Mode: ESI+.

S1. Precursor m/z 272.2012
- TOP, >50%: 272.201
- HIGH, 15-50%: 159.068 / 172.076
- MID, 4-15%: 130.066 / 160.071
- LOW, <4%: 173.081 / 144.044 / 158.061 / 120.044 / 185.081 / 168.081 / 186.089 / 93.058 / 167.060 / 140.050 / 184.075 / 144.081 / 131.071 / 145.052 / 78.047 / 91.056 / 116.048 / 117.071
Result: Likely 2-Nonylquinolin-4(1h)-One, CCCCCCCCCc1cc(=O)c2ccccc2[nH]1 (C18H25NO, [M+H]+). Class: Quinolines and derivatives. Estimated probability 0.74. RT = 15.2 min.
Peak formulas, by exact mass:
272.201: C18H26NO+ (precursor)
172.076: C11H10NO+ (piece *CCc1cc(=O)c2ccccc2[nH]1)
159.068: C10H9NO+•
158.061: C10H8NO+ (piece *Cc1cc(=O)c2ccccc2[nH]1)
144.081: C10H10N+
144.044: C9H6NO+ (piece *c1cc(=O)c2ccccc2[nH]1)
140.050: C10H6N+
130.066: C9H8N+
120.044: C7H6NO+
Structure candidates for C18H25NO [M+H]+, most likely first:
2-Nonylquinolin-4(1h)-One, CCCCCCCCCc1cc(=O)c2ccccc2[nH]1, p=0.74
none of these, p=0.26

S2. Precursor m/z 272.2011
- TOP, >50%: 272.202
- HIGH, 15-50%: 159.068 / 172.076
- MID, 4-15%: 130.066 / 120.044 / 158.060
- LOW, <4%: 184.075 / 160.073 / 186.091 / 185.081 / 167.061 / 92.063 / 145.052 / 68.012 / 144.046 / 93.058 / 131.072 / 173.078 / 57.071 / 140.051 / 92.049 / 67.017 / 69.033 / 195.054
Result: Likely 2-Nonylquinolin-4(1h)-One, CCCCCCCCCc1cc(=O)c2ccccc2[nH]1 (C18H25NO, [M+H]+). Estimated probability 0.73. RT = 15.2 min.
Peak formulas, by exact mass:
272.202: C18H26NO+ (precursor)
186.091: C12H12NO+ (piece *CCCc1cc(=O)c2ccccc2[nH]1)
172.076: C11H10NO+ (piece *CCc1cc(=O)c2ccccc2[nH]1)
159.068: C10H9NO+•
158.060: C10H8NO+ (piece *Cc1cc(=O)c2ccccc2[nH]1)
130.066: C9H8N+
120.044: C7H6NO+
Structure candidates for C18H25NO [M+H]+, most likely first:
2-Nonylquinolin-4(1h)-One, CCCCCCCCCc1cc(=O)c2ccccc2[nH]1, p=0.73
none of these, p=0.27

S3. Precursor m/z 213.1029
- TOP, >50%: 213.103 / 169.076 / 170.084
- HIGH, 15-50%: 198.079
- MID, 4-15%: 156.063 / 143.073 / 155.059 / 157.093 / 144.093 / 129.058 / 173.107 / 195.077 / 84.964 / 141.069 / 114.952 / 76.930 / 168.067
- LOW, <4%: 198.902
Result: Likely Harmine, COc1ccc2c(c1)[nH]c1c(C)nccc12 (C13H12N2O, [M+H]+). Estimated probability 0.83. RT = 15.2 min.
Peak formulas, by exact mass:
213.103: C13H13N2O+ (precursor)
198.079: C12H10N2O+•
170.084: C11H10N2+•
169.076: C11H9N2+ (loss of C2H4O)
144.093: C11H12+•
143.073: C10H9N+•
129.058: C9H7N+•
Structure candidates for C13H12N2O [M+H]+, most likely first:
Harmine, COc1ccc2c(c1)[nH]c1c(C)nccc12, p=0.83
none of these, p=0.17

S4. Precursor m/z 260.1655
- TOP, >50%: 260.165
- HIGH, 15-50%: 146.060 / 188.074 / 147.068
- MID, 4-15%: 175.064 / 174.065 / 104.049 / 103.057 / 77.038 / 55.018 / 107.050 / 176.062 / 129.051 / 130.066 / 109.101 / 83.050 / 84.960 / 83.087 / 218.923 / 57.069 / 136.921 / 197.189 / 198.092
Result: Likely formula C16H21NO2 ([M+H]+, ion C16H22NO2+). Estimated probability 0.76. RT = 15.2 min.
Peak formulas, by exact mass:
260.165: C16H22NO2+ (precursor)
198.092: C13H12NO+ (loss of C3H10O)
175.064: C10H9NO2+•
147.068: C9H9NO+•
146.060: C9H8NO+
130.066: C9H8N+
109.101: C8H13+
107.050: C7H7O+
104.049: C7H6N+
83.050: C5H7O+
77.038: C6H5+
57.069: C4H9+
55.018: C3H3O+
Structure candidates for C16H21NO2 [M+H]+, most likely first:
2-heptyl-3-hydroxy-4(1H)-Quinolone, CCCCCCCc1nc2ccccc2c(O)c1O, p=0.38
none of these, p=0.62

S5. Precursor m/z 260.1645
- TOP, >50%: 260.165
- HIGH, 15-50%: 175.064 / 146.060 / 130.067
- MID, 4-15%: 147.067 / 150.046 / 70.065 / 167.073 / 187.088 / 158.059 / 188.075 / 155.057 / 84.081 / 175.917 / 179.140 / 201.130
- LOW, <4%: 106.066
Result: [M+H]+ of C16H21NO2; a weak lead is 2-heptyl-3-hydroxy-4(1H)-Quinolone, CCCCCCCc1nc2ccccc2c(O)c1O or something close to it. RT = 15.2 min

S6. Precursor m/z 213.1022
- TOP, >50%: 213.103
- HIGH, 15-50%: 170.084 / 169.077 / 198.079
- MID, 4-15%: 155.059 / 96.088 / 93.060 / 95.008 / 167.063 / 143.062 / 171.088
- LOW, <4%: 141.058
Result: Likely Harmine, COc1ccc2c(c1)[nH]c1c(C)nccc12 (C13H12N2O, [M+H]+). Class: Harmala alkaloids. Estimated probability 0.85. RT = 15.3 min.
Peak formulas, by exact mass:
213.103: C13H13N2O+ (precursor)
198.079: C12H10N2O+•
170.084: C11H10N2+•
169.077: C11H9N2+ (loss of C2H4O)
Structure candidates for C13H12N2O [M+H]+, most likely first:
Harmine, COc1ccc2c(c1)[nH]c1c(C)nccc12, p=0.85
none of these, p=0.15

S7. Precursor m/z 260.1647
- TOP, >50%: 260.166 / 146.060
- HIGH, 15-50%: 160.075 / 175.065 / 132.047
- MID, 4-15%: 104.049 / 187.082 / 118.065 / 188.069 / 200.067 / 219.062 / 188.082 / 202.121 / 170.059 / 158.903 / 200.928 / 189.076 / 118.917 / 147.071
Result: Likely formula C16H21NO2 ([M+H]+, ion C16H22NO2+). RT = 15.3 min

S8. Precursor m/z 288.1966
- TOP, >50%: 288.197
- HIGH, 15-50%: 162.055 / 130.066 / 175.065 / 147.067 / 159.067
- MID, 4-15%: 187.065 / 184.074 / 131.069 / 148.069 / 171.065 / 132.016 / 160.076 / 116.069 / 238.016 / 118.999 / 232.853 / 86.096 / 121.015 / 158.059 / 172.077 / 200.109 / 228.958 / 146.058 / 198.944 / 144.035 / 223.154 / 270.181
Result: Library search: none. Formula: undetermined. By mass alone: 130.066 C9H8N+, 86.096 C5H12N+. Often a marker: 130.066 (indole methylene); isomers are possible. RT = 15.3 min

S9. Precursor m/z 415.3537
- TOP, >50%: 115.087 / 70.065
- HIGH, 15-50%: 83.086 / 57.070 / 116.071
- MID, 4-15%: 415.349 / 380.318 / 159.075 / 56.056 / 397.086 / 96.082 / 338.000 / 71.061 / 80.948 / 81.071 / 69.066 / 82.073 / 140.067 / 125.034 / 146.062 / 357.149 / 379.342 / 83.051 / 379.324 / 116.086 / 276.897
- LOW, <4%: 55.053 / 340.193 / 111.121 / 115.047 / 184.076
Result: Best ion formula, uncertain: C23H47N2O4+. Estimated probability 0.65. RT = 15.3 min.
Peak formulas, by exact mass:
415.349: C23H47N2O4+ (precursor)
380.318: C23H42NO3+ (loss of H2O + NH3)
125.034: C5H5N2O2+
116.071: C5H10NO2+
115.087: C5H11N2O+
83.086: C6H11+
81.071: C6H9+
71.061: C3H7N2+
70.065: C4H8N+
57.070: C4H9+

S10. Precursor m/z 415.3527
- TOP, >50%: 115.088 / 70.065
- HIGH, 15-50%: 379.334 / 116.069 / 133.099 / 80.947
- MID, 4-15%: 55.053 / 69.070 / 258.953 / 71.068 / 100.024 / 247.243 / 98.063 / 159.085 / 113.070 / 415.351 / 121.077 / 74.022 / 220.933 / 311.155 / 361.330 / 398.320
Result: Likely formula C23H46N2O4 ([M+H]+, ion C23H47N2O4+). Class: Carboxylic acids and derivatives. Estimated probability 0.78. RT = 15.3 min.
Peak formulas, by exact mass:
415.351: C23H47N2O4+ (precursor)
379.334: C23H43N2O2+ (loss of 2 H2O)
115.088: C5H11N2O+
113.070: C5H9N2O+
70.065: C4H8N+
69.070: C5H9+

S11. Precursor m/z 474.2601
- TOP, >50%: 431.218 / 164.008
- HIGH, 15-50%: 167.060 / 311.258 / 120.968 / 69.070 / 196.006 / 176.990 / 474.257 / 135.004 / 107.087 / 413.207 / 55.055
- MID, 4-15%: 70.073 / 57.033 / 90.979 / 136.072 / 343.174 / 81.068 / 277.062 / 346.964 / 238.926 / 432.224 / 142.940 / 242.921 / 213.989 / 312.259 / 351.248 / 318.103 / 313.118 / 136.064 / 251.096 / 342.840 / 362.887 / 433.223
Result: Likely formula C21H42NO7P ([M+Na]+, ion C21H42NNaO7P+). Class: Glycerophospholipids. Estimated probability 0.97. RT = 15.4 min.
Peak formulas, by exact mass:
474.257: C21H42NNaO7P+ (precursor)
431.218: C19H37NaO7P+ (loss of C2H5N)
413.207: C19H35NaO6P+ (loss of C2H7NO)
313.118: C13H23NaO5P+
311.258: C19H35O3+
164.008: C2H8NNaO4P+
120.968: C2H2O4P+
69.070: C5H9+
57.033: C3H5O+
55.055: C4H7+

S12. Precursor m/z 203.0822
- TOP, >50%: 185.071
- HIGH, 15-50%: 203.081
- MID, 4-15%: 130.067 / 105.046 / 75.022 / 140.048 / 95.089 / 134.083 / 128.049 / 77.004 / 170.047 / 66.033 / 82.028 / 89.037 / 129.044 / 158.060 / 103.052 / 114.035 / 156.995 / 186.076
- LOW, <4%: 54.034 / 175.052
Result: Likely Vasicinone, O=c1c2ccccc2nc2n1CCC2O (C11H10N2O2, [M+H]+). Class: Diazanaphthalenes. A better scan would help confirm this. Estimated probability 0.78. RT = 15.4 min.
Peak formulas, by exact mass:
203.081: C11H11N2O2+ (precursor)
185.071: C11H9N2O+ (loss of H2O)
158.060: C10H8NO+ (loss of CH3NO)
129.044: C8H5N2+ (loss of C3H6O2)
128.049: C9H6N+ (loss of C2H5NO2)
105.046: C6H5N2+ (loss of C5H6O2)
82.028: C4H4NO+
66.033: C4H4N+
Structure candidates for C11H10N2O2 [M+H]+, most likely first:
Vasicinone, O=c1c2ccccc2nc2n1CCC2O, p=0.78
none of these, p=0.22

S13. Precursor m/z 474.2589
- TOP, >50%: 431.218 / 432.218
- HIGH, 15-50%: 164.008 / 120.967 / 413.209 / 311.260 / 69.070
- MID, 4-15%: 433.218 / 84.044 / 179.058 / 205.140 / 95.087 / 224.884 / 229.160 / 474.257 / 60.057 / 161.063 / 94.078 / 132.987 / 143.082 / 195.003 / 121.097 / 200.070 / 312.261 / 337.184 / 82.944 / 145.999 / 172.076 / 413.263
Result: Likely the lipid LPE 16:1 (C21H42NO7P, [M+Na]+). Estimated probability 0.75. RT = 15.4 min.
Peak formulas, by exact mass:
474.257: C21H42NNaO7P+ (precursor)
431.218: C19H37NaO7P+ (loss of C2H5N)
229.160: C16H21O+
195.003: C3H9NaO6P+
179.058: C9H9NO3+•
172.076: C11H10NO+
164.008: C2H8NNaO4P+
145.999: C4H5NO3P+
84.044: C4H6NO+
69.070: C5H9+

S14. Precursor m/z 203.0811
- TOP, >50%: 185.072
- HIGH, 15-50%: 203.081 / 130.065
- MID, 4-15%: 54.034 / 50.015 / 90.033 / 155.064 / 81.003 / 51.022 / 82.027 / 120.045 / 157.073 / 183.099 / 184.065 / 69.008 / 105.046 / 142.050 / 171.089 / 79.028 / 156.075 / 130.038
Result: Likely Vasicinone, O=c1c2ccccc2nc2n1CCC2O (C11H10N2O2, [M+H]+). Class: Diazanaphthalenes. Estimated probability 0.71. RT = 15.4 min.
Peak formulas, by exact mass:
203.081: C11H11N2O2+ (precursor)
185.072: C11H9N2O+ (loss of H2O)
130.065: C9H8N+ (loss of C2H3NO2)
120.045: C7H6NO+ (loss of C4H5NO)
69.008: C2HN2O+
54.034: C3H4N+
Structure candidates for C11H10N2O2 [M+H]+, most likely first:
Vasicinone, O=c1c2ccccc2nc2n1CCC2O, p=0.71
none of these, p=0.29

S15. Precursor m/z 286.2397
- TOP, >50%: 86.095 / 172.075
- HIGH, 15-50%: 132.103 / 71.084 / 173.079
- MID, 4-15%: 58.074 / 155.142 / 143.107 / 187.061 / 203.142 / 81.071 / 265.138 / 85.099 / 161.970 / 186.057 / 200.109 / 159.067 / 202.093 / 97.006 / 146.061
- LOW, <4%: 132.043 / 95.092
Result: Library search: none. Formula: undetermined. By mass alone: 143.107 C8H15O2+, 132.103 C6H14NO2+. RT = 15.4 min

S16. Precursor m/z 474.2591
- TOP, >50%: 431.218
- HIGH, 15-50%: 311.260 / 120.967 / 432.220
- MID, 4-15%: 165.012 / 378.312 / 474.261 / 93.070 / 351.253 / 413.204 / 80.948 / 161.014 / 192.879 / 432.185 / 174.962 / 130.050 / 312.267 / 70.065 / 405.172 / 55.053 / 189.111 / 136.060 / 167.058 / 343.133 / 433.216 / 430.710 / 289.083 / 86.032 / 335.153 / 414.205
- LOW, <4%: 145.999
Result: Tentatively the lipid LPE 16:1 (C21H42NO7P, [M+Na]+). A better scan would help confirm this. Estimated probability 0.69. RT = 15.4 min.
Peak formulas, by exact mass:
474.261: C21H42NNaO7P+ (precursor)
431.218: C19H37NaO7P+ (loss of C2H5N)
311.260: C19H35O3+
289.083: C10H19NaO6P+
136.060: C4H10NO4+
130.050: C5H8NO3+
93.070: C7H9+
70.065: C4H8N+
55.053: C4H7+

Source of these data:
Source: Pseudomonas aeruginosa
Acquired on: timsTOF Pro
Preparation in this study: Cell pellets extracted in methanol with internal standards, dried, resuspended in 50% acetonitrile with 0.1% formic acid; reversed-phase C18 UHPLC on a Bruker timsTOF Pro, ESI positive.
This injection: time: grown to OD600 about 2; material: bacterial cell pellet; medium: LB medium; extract: methanol; strain: isolate F2059; method: reversed-phase C18 LC-MS, ESI positive, timsTOF Pro
Title: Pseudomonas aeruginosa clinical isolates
